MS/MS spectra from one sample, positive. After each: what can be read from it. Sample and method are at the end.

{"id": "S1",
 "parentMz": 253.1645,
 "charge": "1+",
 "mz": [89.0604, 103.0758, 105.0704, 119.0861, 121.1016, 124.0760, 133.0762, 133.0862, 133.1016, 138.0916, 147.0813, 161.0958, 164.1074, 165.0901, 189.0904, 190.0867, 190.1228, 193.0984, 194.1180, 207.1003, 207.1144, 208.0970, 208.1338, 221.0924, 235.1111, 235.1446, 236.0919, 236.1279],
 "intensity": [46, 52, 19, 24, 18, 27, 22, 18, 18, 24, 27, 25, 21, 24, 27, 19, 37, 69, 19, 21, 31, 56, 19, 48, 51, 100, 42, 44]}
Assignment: By mass alone: 164.1074 C10H14NO+, 138.0916 C8H12NO+, 133.1016 C10H13+, 133.0862 C6H13O3+, 133.0762 C8H9N2+, 124.0760 C7H10NO+, 119.0861 C9H11+, 105.0704 C8H9+, 103.0758 C5H11O2+, 89.0604 C4H9O2+. Commonly read as 133.0862 (polyethylene glycol unit), 89.0604 (polyethylene glycol unit), though other structures fit. RT 3.3 min.

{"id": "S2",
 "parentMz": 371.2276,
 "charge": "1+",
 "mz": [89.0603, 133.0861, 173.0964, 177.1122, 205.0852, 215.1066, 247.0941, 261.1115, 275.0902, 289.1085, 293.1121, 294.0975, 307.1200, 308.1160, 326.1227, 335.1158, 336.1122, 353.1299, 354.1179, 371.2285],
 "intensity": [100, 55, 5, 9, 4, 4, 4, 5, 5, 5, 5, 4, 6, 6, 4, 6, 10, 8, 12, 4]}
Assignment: Tentatively Octaethylene glycol, OCCOCCOCCOCCOCCOCCOCCOCCO (C16H34O9, [M+H]+). RT 3.4 min.
Assigned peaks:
371.2285 C16H35O9+ (precursor)
177.1122 C8H17O4+
173.0964 C12H13O+
133.0861 C6H13O3+
89.0603 C4H9O2+
Chance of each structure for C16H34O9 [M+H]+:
Octaethylene glycol, OCCOCCOCCOCCOCCOCCOCCOCCO 0.64
something else 0.36

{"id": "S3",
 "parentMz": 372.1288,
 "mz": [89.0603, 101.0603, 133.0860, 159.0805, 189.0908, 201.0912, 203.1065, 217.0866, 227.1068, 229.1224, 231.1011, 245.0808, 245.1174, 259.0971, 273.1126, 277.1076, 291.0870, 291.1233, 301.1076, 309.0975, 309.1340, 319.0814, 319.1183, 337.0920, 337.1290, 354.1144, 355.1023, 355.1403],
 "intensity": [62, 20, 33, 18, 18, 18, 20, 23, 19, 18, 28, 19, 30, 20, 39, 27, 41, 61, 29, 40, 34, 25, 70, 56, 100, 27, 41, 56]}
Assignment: Ion formula C16H22NO9+; adduct and structure open. RT 3.4 min.
Assigned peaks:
337.0920 C16H17O8+ loss of H2O + NH3
319.0814 C16H15O7+ loss of 2 H2O + NH3
309.0975 C15H17O7+ loss of CH5NO2
291.0870 C15H15O6+ loss of CH7NO3
277.1076 C15H17O5+ loss of CH5NO4
259.0971 C15H15O4+
245.1174 C15H17O3+
245.0808 C14H13O4+
229.1224 C15H17O2+
227.1068 C15H15O2+
217.0866 C13H13O3+
203.1065 C13H15O2+
201.0912 C13H13O2+
189.0908 C12H13O2+
159.0805 C11H11O+
133.0860 C6H13O3+
101.0603 C5H9O2+
89.0603 C4H9O2+

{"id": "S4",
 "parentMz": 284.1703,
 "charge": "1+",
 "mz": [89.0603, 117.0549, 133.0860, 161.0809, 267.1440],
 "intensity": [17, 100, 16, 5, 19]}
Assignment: Tentatively COC(=O)COCCOCCOCCOCCO (C11H22O7, [M+NH4]+). Likely class: Carboxylic acids and derivatives. RT 3.4 min.
Assigned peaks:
267.1440 C11H23O7+ loss of NH3
133.0860 C6H13O3+
117.0549 C5H9O3+
89.0603 C4H9O2+
Chance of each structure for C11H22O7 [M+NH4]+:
COC(=O)COCCOCCOCCOCCO 0.69
something else 0.31

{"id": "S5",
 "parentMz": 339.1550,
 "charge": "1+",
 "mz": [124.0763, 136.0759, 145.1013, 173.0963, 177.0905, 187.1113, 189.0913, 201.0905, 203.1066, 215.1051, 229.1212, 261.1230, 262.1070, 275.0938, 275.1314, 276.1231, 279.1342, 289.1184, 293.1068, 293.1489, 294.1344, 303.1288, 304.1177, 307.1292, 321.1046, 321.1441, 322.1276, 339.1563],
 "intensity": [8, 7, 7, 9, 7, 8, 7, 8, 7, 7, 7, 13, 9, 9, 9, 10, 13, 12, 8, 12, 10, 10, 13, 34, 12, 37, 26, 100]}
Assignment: Ion formula C16H23N2O6+; adduct and structure open. RT 3.4 min.

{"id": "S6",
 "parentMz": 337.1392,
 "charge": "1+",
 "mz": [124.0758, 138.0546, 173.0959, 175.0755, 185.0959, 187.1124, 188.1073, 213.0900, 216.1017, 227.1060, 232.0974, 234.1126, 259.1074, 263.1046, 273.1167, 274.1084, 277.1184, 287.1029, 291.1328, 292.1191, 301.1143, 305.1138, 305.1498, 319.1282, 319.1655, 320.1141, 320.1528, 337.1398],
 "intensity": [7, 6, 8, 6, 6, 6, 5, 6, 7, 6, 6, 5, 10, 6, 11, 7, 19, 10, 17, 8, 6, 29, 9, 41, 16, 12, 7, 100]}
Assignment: Ion formula C16H21N2O6+; adduct and structure open. RT 3.4 min.
Assigned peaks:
337.1398 C16H21N2O6+ (precursor)
320.1141 C16H18NO6+ loss of NH3
305.1138 C15H17N2O5+ loss of CH4O
292.1191 C15H18NO5+ loss of CH3NO
287.1029 C15H15N2O4+ loss of CH6O2
277.1184 C14H17N2O4+ loss of C2H4O2
274.1084 C15H16NO4+ loss of CH5NO2
234.1126 C13H16NO3+
232.0974 C13H14NO3+
216.1017 C13H14NO2+
188.1073 C12H14NO+
187.1124 C13H15O+
185.0959 C13H13O+
175.0755 C11H11O2+
173.0959 C12H13O+
138.0546 C7H8NO2+
124.0758 C7H10NO+

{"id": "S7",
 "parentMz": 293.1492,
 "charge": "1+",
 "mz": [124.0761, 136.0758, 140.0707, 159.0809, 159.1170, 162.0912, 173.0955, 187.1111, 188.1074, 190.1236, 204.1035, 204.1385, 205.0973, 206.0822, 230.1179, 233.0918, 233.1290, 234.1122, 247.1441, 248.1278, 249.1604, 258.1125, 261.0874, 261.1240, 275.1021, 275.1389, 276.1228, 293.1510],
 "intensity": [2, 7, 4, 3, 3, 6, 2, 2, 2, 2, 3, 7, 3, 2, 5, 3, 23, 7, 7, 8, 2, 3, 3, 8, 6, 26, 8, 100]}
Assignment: Ion formula C15H21N2O4+; adduct and structure open. May be an in-source fragment. RT 3.5 min.
Assigned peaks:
293.1510 C15H21N2O4+ (precursor)
261.1240 C14H17N2O3+ loss of CH4O
258.1125 C15H16NO3+ loss of H2O + NH3
249.1604 C14H21N2O2+ loss of CO2
247.1441 C14H19N2O2+ loss of CH2O2
233.1290 C13H17N2O2+ loss of C2H4O2
230.1179 C14H16NO2+ loss of CH5NO2
206.0822 C11H12NO3+ loss of C4H9NO
205.0973 C11H13N2O2+ loss of C4H8O2
204.1385 C13H18NO+ loss of C2H3NO3
204.1035 C12H14NO2+ loss of C3H7NO2
190.1236 C12H16NO+
188.1074 C12H14NO+
162.0912 C10H12NO+
159.1170 C12H15+
159.0809 C11H11O+
140.0707 C7H10NO2+
136.0758 C8H10NO+
124.0761 C7H10NO+

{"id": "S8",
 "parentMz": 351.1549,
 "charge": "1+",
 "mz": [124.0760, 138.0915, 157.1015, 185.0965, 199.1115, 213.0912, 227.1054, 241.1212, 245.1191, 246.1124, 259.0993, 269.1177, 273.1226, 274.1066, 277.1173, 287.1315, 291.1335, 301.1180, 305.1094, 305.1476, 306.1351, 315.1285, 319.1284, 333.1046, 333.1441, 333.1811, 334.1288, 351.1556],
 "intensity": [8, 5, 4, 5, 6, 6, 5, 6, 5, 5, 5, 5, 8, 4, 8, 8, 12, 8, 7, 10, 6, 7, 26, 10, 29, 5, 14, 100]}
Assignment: Ion formula C17H23N2O6+; adduct and structure open. A better scan would help confirm this. RT 3.5 min.

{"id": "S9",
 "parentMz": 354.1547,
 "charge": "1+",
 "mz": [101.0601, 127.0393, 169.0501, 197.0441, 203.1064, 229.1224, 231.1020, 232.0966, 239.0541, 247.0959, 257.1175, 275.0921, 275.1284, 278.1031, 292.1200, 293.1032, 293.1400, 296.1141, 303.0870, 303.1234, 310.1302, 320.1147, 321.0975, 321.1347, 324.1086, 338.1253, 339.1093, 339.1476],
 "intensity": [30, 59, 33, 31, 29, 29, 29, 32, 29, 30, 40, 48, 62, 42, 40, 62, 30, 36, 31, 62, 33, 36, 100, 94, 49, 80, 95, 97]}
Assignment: Tentative composition C17H24NO7+. RT 3.5 min.
Assigned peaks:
338.1253 C16H20NO7+ loss of CH4
324.1086 C15H18NO7+ loss of C2H6
320.1147 C16H18NO6+ loss of CH6O
310.1302 C15H20NO6+ loss of C2H4O
296.1141 C14H18NO6+ loss of C3H6O
293.1400 C16H21O5+ loss of CH3NO2
293.1032 C15H17O6+ loss of C2H7NO
278.1031 C14H16NO5+ loss of C3H8O2
275.1284 C16H19O4+ loss of CH5NO3
275.0921 C15H15O5+ loss of C2H9NO2
257.1175 C16H17O3+ loss of CH7NO4
232.0966 C13H14NO3+
231.1020 C14H15O3+
229.1224 C15H17O2+
203.1064 C13H15O2+
197.0441 C9H9O5+
169.0501 C8H9O4+
127.0393 C6H7O3+
101.0601 C5H9O2+

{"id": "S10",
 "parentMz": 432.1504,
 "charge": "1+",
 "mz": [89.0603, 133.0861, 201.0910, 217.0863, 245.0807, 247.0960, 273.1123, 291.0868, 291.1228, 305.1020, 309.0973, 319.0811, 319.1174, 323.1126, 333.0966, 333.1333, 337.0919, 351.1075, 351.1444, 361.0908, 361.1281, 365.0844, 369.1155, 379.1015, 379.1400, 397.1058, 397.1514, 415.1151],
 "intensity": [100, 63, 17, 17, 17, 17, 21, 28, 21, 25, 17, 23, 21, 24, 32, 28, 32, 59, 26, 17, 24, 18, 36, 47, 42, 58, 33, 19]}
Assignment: Ion formula C18H26NO11+; adduct and structure open. A better scan would help confirm this. RT 3.5 min.

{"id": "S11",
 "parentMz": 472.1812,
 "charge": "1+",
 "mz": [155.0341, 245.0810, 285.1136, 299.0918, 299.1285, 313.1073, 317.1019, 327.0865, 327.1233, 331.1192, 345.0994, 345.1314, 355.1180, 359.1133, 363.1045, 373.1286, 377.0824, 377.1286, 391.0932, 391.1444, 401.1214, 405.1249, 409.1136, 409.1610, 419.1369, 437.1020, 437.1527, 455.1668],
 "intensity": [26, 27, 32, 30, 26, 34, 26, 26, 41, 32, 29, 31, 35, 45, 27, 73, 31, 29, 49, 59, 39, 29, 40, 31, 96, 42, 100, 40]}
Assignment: Ion C21H30NO11+, likely [M+NH4]+ of C21H26O11; structure open. RT 3.5 min.

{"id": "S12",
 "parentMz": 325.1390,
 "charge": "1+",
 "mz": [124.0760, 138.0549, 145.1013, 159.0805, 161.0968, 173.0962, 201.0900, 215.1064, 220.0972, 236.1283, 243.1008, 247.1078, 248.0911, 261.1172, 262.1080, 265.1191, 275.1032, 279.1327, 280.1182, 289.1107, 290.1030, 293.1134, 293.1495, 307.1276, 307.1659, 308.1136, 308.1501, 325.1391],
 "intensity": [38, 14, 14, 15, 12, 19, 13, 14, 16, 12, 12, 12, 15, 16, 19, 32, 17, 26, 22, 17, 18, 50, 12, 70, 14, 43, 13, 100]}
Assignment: Ion formula C15H21N2O6+; adduct and structure open. A better scan would help confirm this. RT 3.5 min.
Assigned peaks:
325.1391 C15H21N2O6+ (precursor)
308.1136 C15H18NO6+ loss of NH3
293.1134 C14H17N2O5+ loss of CH4O
290.1030 C15H16NO5+ loss of H2O + NH3
280.1182 C14H18NO5+ loss of CH3NO
275.1032 C14H15N2O4+ loss of CH6O2
265.1191 C13H17N2O4+ loss of C2H4O2
262.1080 C14H16NO4+ loss of CH5NO2
247.1078 C13H15N2O3+ loss of C2H6O3
236.1283 C13H18NO3+ loss of C2H3NO3
220.0972 C12H14NO3+
215.1064 C14H15O2+
173.0962 C12H13O+
161.0968 C11H13O+
159.0805 C11H11O+
145.1013 C11H13+
138.0549 C7H8NO2+
124.0760 C7H10NO+

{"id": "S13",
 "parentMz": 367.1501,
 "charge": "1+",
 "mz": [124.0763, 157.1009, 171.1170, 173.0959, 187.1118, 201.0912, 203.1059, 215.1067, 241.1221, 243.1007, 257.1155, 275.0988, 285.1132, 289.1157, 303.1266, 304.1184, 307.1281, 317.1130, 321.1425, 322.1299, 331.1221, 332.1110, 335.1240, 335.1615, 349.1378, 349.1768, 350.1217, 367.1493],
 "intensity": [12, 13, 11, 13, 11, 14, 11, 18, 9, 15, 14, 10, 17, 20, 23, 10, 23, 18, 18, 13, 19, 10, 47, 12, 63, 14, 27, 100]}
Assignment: Ion formula C17H23N2O7+; adduct and structure open. A better scan would help confirm this. RT 3.5 min.

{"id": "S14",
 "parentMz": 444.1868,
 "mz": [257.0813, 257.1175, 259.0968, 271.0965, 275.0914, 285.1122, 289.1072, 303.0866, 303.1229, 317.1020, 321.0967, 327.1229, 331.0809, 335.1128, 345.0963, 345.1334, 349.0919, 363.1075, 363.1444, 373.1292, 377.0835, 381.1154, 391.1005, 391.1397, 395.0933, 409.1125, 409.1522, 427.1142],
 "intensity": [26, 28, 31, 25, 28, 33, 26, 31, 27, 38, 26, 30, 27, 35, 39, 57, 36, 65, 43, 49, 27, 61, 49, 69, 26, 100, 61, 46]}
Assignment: Ion C20H30NO10+, likely [M+NH4]+ of C20H26O10; structure open. RT 3.5 min.

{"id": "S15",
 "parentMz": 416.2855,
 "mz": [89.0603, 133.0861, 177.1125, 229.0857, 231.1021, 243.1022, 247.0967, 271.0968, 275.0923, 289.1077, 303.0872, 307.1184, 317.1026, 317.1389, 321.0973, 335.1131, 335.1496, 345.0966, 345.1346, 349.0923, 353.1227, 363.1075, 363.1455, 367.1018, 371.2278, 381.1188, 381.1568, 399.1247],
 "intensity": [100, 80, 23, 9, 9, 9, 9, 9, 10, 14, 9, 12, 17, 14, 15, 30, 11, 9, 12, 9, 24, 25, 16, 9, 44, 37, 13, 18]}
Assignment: Ion formula C18H42NO9+; adduct and structure open. A better scan would help confirm this. RT 3.6 min.

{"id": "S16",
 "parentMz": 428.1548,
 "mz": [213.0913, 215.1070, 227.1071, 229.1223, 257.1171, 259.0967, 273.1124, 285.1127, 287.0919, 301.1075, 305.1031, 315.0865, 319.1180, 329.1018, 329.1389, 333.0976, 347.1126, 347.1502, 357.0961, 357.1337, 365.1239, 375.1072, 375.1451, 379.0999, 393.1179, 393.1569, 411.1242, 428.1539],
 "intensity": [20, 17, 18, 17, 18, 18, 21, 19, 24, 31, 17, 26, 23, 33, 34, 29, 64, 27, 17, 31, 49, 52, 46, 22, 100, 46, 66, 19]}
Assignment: Ion C19H26NO10+, likely [M+NH4]+ of C19H22O10; structure open. RT 3.6 min.

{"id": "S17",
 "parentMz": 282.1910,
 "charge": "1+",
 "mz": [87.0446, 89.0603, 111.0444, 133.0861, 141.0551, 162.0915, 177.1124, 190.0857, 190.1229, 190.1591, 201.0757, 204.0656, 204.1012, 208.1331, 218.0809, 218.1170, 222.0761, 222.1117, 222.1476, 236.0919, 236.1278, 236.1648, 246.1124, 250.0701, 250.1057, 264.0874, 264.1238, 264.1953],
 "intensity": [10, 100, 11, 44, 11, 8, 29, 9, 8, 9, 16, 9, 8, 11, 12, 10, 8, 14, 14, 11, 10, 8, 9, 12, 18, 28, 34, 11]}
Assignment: Ion C12H28NO6+, likely [M+NH4]+ of C12H24O6; structure open. RT 3.6 min.
Assigned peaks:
177.1124 C8H17O4+
141.0551 C7H9O3+
133.0861 C6H13O3+
111.0444 C6H7O2+
89.0603 C4H9O2+
87.0446 C4H7O2+
Chance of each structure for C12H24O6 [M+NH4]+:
18-Crown-6, C1COCCOCCOCCOCCOCCO1 0.12
something else 0.88

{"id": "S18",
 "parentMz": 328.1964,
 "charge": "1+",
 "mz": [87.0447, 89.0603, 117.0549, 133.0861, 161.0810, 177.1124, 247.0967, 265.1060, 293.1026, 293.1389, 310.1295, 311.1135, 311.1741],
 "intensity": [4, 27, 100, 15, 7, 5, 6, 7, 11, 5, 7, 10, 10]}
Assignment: Tentatively COC(=O)COCCOCCOCCOCCOCCO or a related isomer (C13H26O8, [M+NH4]+). RT 3.6 min.
Assigned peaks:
177.1124 C8H17O4+
161.0810 C7H13O4+
133.0861 C6H13O3+
117.0549 C5H9O3+
89.0603 C4H9O2+
87.0447 C4H7O2+
Chance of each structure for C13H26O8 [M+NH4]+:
COC(=O)COCCOCCOCCOCCOCCO 0.24
something else 0.76

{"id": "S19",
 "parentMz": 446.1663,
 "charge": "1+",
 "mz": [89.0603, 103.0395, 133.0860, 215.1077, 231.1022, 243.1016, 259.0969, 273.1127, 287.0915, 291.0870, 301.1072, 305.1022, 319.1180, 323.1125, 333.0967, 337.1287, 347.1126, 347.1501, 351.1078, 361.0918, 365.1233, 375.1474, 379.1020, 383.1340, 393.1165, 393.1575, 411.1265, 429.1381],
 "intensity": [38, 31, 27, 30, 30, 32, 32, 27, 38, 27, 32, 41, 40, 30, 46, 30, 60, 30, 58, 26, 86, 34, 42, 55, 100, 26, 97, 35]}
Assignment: Tentative composition C19H28NO11+. RT 3.6 min.
Assigned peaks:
383.1340 C18H23O9+ loss of CH5NO2
365.1233 C18H21O8+ loss of CH7NO3
361.0918 C18H17O8+ loss of CH11NO3
351.1078 C17H19O8+ loss of C2H9NO3
347.1126 C18H19O7+ loss of CH9NO4
337.1287 C17H21O7+
323.1125 C16H19O7+
319.1180 C17H19O6+
305.1022 C16H17O6+
301.1072 C17H17O5+
287.0915 C16H15O5+
273.1127 C16H17O4+
243.1016 C15H15O3+
231.1022 C14H15O3+
215.1077 C14H15O2+
133.0860 C6H13O3+
103.0395 C4H7O3+
89.0603 C4H9O2+

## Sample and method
Source given for the study: environmental samples
MS platform: Q Exactive
Preparation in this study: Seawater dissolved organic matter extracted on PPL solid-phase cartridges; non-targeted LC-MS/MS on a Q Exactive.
Run details: material: seawater dissolved organic matter, PPL extract; setting: California Current Ecosystem, summer 2019; extract: PPL solid-phase extraction
Study: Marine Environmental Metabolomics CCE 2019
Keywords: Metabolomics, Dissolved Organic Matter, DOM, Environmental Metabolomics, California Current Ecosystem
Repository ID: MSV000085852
